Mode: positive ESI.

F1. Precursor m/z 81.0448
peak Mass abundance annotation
1 81.0449 100 C4H5N2+ precursor
2 65.9938 2
3 54.0342 44 C3H4N+ (loss of HCN)
4 53.0390 7
5 52.0187 2 C3H2N+ (loss of CH3N)
Call: Likely formula C4H4N2 ([M+H]+, ion C4H5N2+). Eluted at 6.7 min. Collision energy 30.
Chance of each structure for C4H4N2 [M+H]+: 25% Pyridazine, c1ccnnc1; 10% Pyrazine, c1cnccn1; 65% not listed

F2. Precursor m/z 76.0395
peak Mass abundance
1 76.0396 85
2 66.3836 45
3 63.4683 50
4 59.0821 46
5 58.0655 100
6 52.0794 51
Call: Tentative composition C2H6NO2+. Much of the strong signal is not assigned to this ion. Eluted at 11.4 min. Collision energy 30.

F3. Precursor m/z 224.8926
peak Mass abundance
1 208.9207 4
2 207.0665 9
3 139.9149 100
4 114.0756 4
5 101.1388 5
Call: Reads as inorganic or metal-containing ion. Eluted at 14.2 min. Collision energy 30.

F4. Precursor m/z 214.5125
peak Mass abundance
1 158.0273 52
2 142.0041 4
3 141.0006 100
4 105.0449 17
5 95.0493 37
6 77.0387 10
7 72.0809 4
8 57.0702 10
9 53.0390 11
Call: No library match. No formula scored well. Eluted at 8.6 min. Collision energy 30.

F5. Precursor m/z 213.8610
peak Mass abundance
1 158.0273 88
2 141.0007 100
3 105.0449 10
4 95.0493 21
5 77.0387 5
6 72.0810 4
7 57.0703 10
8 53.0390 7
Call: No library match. No formula scored well. The spectrum may be mixed. Eluted at 6.2 min. Collision energy 30.

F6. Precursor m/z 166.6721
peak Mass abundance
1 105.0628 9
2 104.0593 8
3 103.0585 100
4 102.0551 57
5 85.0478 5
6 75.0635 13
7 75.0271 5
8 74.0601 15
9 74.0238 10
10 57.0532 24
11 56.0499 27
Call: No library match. No formula scored well. The spectrum may be mixed. Eluted at 9.3 min. Collision energy 30.

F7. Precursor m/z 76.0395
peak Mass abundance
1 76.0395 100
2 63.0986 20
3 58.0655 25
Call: The ion is C2H6NO2+. May be an in-source fragment. Eluted at 9.3 min. Collision energy 30.

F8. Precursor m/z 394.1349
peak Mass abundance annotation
1 125.0235 4
2 90.0551 100 C3H8NO2+
Call: The ion is C15H24NO11+. Eluted at 8.0 min. Collision energy 30.

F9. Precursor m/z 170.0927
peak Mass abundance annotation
1 170.0929 36 C7H12N3O2+ precursor
2 124.0871 82 C6H10N3+ (loss of CH2O2)
3 109.0762 12 C6H9N2+ (loss of CH3NO2)
4 72.0809 100 C4H10N+ (loss of C3H2N2O2)
Call: [M+H]+ of C7H11N3O2, probably 1-Methyl-L-histidine, Cn1cnc(CC(N)C(=O)O)c1. Likely class: Carboxylic acids and derivatives. Eluted at 9.0 min. Collision energy 30.
Chance of each structure for C7H11N3O2 [M+H]+: 74% 1-Methyl-L-histidine, Cn1cnc(CC(N)C(=O)O)c1; 4% 3-methylhistidine, Cn1cncc1CC(N)C(=O)O; 22% not listed

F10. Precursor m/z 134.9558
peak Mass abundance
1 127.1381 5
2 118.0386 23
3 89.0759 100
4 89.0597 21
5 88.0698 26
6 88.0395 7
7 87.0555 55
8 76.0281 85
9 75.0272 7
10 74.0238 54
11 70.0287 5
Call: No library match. No formula scored well. The spectrum may be mixed. Eluted at 8.7 min. Collision energy 30.

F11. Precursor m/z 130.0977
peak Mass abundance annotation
1 103.0578 5
2 99.0921 4
3 98.0964 6
4 87.0263 7
5 85.0285 5
6 84.0809 3
7 84.0445 100 C4H6NO+ (loss of CH6N2)
8 70.0653 17 C4H8N+ (loss of CH4N2O)
9 61.0110 3
Call: Likely formula C5H11N3O ([M+H]+, ion C5H12N3O+). The spectrum may be mixed. Eluted at 6.7 min. Collision energy 30.

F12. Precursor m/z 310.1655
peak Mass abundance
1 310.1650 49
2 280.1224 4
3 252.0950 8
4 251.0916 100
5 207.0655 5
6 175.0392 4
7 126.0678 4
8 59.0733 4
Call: Reads as multiply charged ion. This ion alone may not settle the call. Eluted at 6.3 min. Collision energy 30.

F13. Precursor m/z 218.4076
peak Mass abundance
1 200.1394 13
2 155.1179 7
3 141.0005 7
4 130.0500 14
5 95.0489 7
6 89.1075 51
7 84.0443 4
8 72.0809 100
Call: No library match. No formula scored well. Eluted at 9.4 min. Collision energy 30.

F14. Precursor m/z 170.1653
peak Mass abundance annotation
1 170.1654 77 C9H20N3+ precursor
2 125.0962 6
3 124.1123 4
4 124.0395 4
5 107.0856 5
6 99.0918 100 C5H11N2+ (loss of C4H9N)
7 97.1013 6 C7H13+ (loss of C2H7N3)
8 83.0856 4 C6H11+ (loss of C3H9N3)
9 72.0809 63 C4H10N+ (loss of C5H10N2)
Call: Likely formula C9H19N3 ([M+H]+, ion C9H20N3+). Eluted at 8.2 min. Collision energy 30.

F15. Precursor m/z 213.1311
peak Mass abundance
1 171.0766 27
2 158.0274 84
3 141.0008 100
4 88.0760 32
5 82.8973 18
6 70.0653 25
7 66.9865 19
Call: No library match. No formula scored well. Small ions: 88.0760 C4H10NO+, 70.0653 C4H8N+. Eluted at 8.9 min. Collision energy 30.

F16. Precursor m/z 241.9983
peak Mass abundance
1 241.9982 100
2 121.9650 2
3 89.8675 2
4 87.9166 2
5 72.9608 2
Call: Reads as inorganic or metal-containing ion. Eluted at 6.8 min. Collision energy 30.

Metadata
Sample origin: Arabidopsis thaliana
Mass spectrometer: Thermo Q Exactive HF hybrid Orbitrap
Method: HILIC amide, positive mode
Material: plant tissue
Study: Arabidopsis Nit1 knockout metabolomics
Accession: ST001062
